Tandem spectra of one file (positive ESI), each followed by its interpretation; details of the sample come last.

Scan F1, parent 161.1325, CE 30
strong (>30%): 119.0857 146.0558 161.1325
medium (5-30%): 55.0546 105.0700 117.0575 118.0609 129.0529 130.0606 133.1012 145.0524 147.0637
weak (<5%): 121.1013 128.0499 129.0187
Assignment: Tentative composition C12H17+. The spectrum may be mixed. Observed at 3.1 min.

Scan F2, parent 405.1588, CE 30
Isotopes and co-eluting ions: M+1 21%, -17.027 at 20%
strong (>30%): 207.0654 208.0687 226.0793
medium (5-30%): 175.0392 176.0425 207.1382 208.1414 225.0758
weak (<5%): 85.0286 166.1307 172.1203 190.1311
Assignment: Ion formula C17H26NO10+; adduct and structure open. What was isolated is the M+1 isotope of that ion. Observed at 3.2 min.

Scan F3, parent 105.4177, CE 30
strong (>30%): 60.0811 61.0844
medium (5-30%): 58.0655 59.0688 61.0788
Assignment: Not annotated. The spectrum may be mixed. Observed at 3.1 min.

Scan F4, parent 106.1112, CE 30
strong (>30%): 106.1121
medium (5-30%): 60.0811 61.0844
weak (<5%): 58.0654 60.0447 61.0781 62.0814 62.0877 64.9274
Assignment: Fragments with one fitting formula: 60.0811 C3H10N+. Observed at 3.1 min.

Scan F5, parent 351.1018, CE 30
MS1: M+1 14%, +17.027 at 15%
strong (>30%): 156.0683 [C10H8N2+•] 189.0480 [C10H9N2S+]
medium (5-30%): 85.0285 [C4H5O2+] 188.0406 207.0656 [C11H11O4+] 351.1020 [precursor]
weak (<5%): 127.0392 175.0396 198.0764
Assignment: Ion C16H19N2O5S+, likely [M+H]+ of C16H18N2O5S; structure open. Confidence 0.74. Observed at 3.1 min.

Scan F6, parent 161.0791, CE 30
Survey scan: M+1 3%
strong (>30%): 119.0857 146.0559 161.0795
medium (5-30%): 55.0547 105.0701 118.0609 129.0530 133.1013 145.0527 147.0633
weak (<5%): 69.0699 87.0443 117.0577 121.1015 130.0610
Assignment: Ion formula C10H10NO+; adduct and structure open. What was isolated is the M+1 isotope of that ion. Observed at 3.1 min.

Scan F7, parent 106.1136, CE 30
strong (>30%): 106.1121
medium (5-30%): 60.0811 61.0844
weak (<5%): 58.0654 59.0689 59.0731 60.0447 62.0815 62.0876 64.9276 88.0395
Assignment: Likely Choline, C[N+](C)(C)CCO (C5H14NO, [M]+). What was isolated is the M+2 isotope of that ion. Confidence 0.71. Observed at 3.1 min.

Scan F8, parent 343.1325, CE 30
strong (>30%): 100.0758 [C5H10NO+] 130.0652 [C9H8N+] 147.0475 [C6H11O2S+]
medium (5-30%): 101.0792 119.0527 [C5H11OS+] 131.0526 [C6H11OS+] 132.0565 165.0581 [C6H13O3S+]
weak (<5%): 85.0284 101.0599
Assignment: Ion C15H23N2O5S+, likely [M+NH4]+ of C15H19NO5S; structure open. Confidence 0.77. The spectrum may be mixed. Observed at 3.1 min.
Ranked candidates for C15H19NO5S [M+NH4]+: OCC1OC(SCc2c[nH]c3ccccc23)C(O)C(O)C1O (in silico) (0.19); something else (0.81)

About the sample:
Sample origin: Arabidopsis thaliana
Mass spectrometer: Thermo Q Exactive HF hybrid Orbitrap
This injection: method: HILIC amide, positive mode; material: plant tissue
Project: Arabidopsis Nit1 knockout metabolomics
Accession: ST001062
